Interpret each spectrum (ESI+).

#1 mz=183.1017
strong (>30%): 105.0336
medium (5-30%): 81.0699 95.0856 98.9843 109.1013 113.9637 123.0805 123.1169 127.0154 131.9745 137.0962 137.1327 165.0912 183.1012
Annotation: Ion C10H15O3+, likely [M+H]+ of C10H14O3; structure open. RT 19.4 min.
Annotated peaks: 183.1012 precursor; 165.0912 C10H13O2+; 137.0962 C9H13O+; 123.0805 C8H11O+; 109.1013 C8H13+; 105.0336 C7H5O+; 95.0856 C7H11+; 81.0699 C6H9+

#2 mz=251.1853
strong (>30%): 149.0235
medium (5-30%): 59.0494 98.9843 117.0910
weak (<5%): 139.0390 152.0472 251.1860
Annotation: Best ion formula, uncertain: C12H27O5+. The call may need more than this one scan. Some main peaks are unassigned, so the spectrum may be mixed. RT 18.9 min.

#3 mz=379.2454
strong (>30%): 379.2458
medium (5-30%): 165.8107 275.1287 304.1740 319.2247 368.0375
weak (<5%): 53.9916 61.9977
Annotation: Best ion formula, uncertain: C20H36NaO5+. RT 20.5 min.

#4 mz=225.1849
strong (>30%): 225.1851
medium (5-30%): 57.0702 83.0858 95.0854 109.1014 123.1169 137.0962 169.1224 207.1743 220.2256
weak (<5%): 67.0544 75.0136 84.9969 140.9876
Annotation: Composition C14H25O2+; not identified further. RT 21.3 min.
Annotated peaks: 225.1851 precursor; 207.1743 C14H23O+; 169.1224 C10H17O2+; 137.0962 C9H13O+; 123.1169 C9H15+; 109.1014 C8H13+; 95.0854 C7H11+; 83.0858 C6H11+; 67.0544 C5H7+; 57.0702 C4H9+

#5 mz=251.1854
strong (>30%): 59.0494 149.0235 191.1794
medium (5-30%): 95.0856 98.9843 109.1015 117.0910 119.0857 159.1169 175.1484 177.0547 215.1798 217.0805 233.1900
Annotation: Best ion formula, uncertain: C12H27O5+. The call may need more than this one scan. Some main peaks are unassigned, so the spectrum may be mixed. RT 20.3 min.

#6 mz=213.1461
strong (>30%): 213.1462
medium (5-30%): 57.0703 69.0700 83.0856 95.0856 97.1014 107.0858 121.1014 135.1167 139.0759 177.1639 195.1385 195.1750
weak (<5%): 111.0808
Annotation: Ion C10H22NaO3+, likely [M+Na]+ of C10H22O3; structure open. Another ion of the same compound would help confirm this. RT 21.1 min.
Annotated peaks: 213.1462 precursor; 135.1167 C10H15+; 121.1014 C9H13+; 111.0808 C7H11O+; 107.0858 C8H11+; 97.1014 C7H13+; 95.0856 C7H11+; 83.0856 C6H11+; 69.0700 C5H9+; 57.0703 C4H9+

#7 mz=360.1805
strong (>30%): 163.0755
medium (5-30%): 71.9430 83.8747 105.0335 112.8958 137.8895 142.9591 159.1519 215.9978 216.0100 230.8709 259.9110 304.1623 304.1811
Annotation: Best ion formula, uncertain: C20H26NO5+. This scan alone may not settle the call. RT 21.7 min.
Annotated peaks: 163.0755 C10H11O2+; 105.0335 C7H5O+

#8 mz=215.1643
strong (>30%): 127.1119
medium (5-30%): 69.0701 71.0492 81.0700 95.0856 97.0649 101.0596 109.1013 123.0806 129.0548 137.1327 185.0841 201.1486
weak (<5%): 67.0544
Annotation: Ion C12H23O3+, likely [M+H]+ of C12H22O3; structure open. RT 20.9 min.
Annotated peaks: 201.1486 C11H21O3+; 137.1327 C10H17+; 129.0548 C6H9O3+; 127.1119 C8H15O+; 109.1013 C8H13+; 101.0596 C5H9O2+; 97.0649 C6H9O+; 95.0856 C7H11+; 81.0700 C6H9+; 71.0492 C4H7O+; 69.0701 C5H9+; 67.0544 C5H7+

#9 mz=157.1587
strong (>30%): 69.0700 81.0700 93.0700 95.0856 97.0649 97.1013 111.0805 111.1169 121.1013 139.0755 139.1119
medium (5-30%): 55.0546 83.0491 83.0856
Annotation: Ion C10H21O+, likely [M+H]+ of C10H20O; structure open. RT 20.4 min.

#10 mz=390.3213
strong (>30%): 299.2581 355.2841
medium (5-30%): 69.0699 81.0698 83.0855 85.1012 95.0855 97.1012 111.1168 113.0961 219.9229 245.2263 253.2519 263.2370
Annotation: Likely the lipid MG 18:1;O (C21H40O5, [M+NH4]+). RT 21.8 min.
Annotated peaks: 355.2841 C21H39O4+; 299.2581 C18H35O3+; 263.2370 C18H31O+; 253.2519 C17H33O+; 245.2263 C18H29+; 113.0961 C7H13O+; 111.1168 C8H15+; 97.1012 C7H13+; 95.0855 C7H11+; 85.1012 C6H13+; 83.0855 C6H11+; 81.0698 C6H9+; 69.0699 C5H9+

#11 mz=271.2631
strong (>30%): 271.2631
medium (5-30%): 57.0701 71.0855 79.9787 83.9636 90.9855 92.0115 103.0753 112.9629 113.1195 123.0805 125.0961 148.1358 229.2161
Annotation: Ion C17H35O2+, likely [M+H]+ of C17H34O2; structure open. RT 19.2 min.

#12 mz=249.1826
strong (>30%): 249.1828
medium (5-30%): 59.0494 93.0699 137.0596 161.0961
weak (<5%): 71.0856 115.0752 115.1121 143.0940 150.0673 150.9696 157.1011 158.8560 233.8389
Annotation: Composition C14H26NaO2+; not identified further. Another ion of the same compound would help confirm this. RT 19.2 min.

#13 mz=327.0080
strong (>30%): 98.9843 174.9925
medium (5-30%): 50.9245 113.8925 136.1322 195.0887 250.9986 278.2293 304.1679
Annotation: Tentatively Tris(1-chloro-2-propyl)phosphate, CC(CCl)OP(=O)(OC(C)CCl)OC(C)CCl or a related isomer (C9H18Cl3O4P, [M+H]+). Class: Organic phosphoric acids and derivatives. This scan alone may not settle the call. RT 19.6 min.
Possible structures for C9H18Cl3O4P [M+H]+ (probability): Tris(1-chloro-2-propyl)phosphate, CC(CCl)OP(=O)(OC(C)CCl)OC(C)CCl, p=0.20; Tris(2-chloropropyl) phosphate, CC(Cl)COP(=O)(OCC(C)Cl)OCC(C)Cl, p=0.05; none of these, p=0.75

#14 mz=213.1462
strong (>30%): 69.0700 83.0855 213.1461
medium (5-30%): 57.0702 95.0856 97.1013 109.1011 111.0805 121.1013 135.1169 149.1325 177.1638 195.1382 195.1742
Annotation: Ion C10H22NaO3+, likely [M+Na]+ of C10H22O3; structure open. Another ion of the same compound would help confirm this. RT 19.2 min.
Annotated peaks: 213.1461 precursor; 135.1169 C10H15+; 121.1013 C9H13+; 111.0805 C7H11O+; 109.1011 C8H13+; 97.1013 C7H13+; 95.0856 C7H11+; 83.0855 C6H11+; 69.0700 C5H9+; 57.0702 C4H9+

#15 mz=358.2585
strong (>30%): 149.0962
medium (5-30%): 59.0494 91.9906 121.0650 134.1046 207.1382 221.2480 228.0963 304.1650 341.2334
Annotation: Composition C19H36NO5+; not identified further. This scan alone may not settle the call. RT 19.4 min.
Annotated peaks: 341.2334 C19H33O5+; 149.0962 C10H13O+; 121.0650 C8H9O+; 59.0494 C3H7O+

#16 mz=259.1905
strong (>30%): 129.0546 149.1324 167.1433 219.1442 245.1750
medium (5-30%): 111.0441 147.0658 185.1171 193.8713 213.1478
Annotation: [M+H]+ of C14H26O4; best candidate, uncertain: Diisobutyl adipate, CC(C)COC(=O)CCCCC(=O)OCC(C)C. Class: Fatty Acyls. RT 22.0 min.
Possible structures for C14H26O4 [M+H]+ (probability): Diisobutyl adipate, CC(C)COC(=O)CCCCC(=O)OCC(C)C, p=0.57; none of these, p=0.43
Annotated peaks: 245.1750 C13H25O4+; 213.1478 C12H21O3+; 185.1171 C10H17O3+; 167.1433 C11H19O+; 149.1324 C11H17+; 147.0658 C6H11O4+; 129.0546 C6H9O3+; 111.0441 C6H7O2+

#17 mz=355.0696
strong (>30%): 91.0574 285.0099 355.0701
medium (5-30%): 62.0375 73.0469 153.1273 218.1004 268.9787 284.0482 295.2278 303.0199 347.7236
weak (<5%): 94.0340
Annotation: Likely siloxane background ion. RT 18.9 min.

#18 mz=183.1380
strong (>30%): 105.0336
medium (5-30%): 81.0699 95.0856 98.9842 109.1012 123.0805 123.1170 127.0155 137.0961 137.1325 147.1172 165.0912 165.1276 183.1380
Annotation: Ion C11H19O2+, likely [M+H]+ of C11H18O2; structure open. Some main peaks are unassigned, so the spectrum may be mixed. RT 21.9 min.

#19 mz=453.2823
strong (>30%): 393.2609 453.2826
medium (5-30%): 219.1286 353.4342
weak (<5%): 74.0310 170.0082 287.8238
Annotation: Best ion formula, uncertain: C23H42NaO7+. RT 20.4 min.
Annotated peaks: 453.2826 precursor; 393.2609 C21H38NaO5+

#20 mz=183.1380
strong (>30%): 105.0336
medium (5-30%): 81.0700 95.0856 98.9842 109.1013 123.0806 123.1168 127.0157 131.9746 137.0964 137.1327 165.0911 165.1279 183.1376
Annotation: Ion C11H19O2+, likely [M+H]+ of C11H18O2; structure open. Some main peaks are unassigned, so the spectrum may be mixed. RT 21.3 min.

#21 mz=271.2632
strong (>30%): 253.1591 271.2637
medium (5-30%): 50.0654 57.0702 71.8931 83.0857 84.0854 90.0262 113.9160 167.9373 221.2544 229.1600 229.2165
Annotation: Ion C17H35O2+, likely [M+H]+ of C17H34O2; structure open. RT 21.2 min.

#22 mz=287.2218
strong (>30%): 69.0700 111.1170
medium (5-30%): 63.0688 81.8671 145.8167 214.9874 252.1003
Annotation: [M+H]+ of C16H30O4; best candidate, uncertain: 2,2,4-Trimethyl-1,3-pentadienol diisobutyrate, CC(C)C(=O)OCC(C)(C)C(OC(=O)C(C)C)C(C)C. Class: Carboxylic acids and derivatives. RT 21.7 min.
Possible structures for C16H30O4 [M+H]+ (probability): 2,2,4-Trimethyl-1,3-pentadienol diisobutyrate, CC(C)C(=O)OCC(C)(C)C(OC(=O)C(C)C)C(C)C, p=0.69; none of these, p=0.31
Annotated peaks: 111.1170 C8H15+; 69.0700 C5H9+

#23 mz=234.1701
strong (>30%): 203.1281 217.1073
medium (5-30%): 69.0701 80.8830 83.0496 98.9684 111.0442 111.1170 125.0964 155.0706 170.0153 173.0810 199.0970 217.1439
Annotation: Composition C11H24NO4+; not identified further. This scan alone may not settle the call. Some main peaks are unassigned, so the spectrum may be mixed. RT 19.8 min.

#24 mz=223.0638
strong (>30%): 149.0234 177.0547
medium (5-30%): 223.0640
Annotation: Likely calcium adduct ion: CaC10H15O3+. RT 20.3 min.

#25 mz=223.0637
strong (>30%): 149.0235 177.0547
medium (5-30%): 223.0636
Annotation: Likely calcium adduct ion: CaC10H15O3+. RT 18.9 min.

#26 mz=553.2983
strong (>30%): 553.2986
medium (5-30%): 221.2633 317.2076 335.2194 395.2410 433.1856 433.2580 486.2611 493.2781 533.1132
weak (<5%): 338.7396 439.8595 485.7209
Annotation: Losses from the precursor: C2H4O2 to 493.2781. RT 21.5 min.

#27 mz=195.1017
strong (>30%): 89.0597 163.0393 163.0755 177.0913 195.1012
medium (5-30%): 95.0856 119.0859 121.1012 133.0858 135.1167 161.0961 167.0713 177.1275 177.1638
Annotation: Ion C11H15O3+, likely [M+H]+ of C11H14O3; structure open. RT 21.7 min.
Annotated peaks: 195.1012 precursor; 177.0913 C11H13O2+; 167.0713 C9H11O3+; 163.0755 C10H11O2+; 121.1012 C9H13+; 119.0859 C9H11+; 95.0856 C7H11+

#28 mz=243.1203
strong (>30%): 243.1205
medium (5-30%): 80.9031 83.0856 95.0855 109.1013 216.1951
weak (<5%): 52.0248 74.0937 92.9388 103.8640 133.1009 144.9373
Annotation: Low-mass fragments fit 133.1009 C10H13+, 83.0856 C6H11+. RT 21.8 min.

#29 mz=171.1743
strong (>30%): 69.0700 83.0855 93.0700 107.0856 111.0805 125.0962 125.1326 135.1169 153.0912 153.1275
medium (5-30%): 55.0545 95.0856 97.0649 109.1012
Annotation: Ion C11H23O+, likely [M+H]+ of C11H22O; structure open. RT 20.4 min.

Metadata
MS platform: Q Exactive HF
Method: positive mode LC-MS/MS, Q Exactive HF
Run type: blank
Project: DOM Interlab-LCMS 2021 - Lab24
Keywords: InterLab Study, DOM
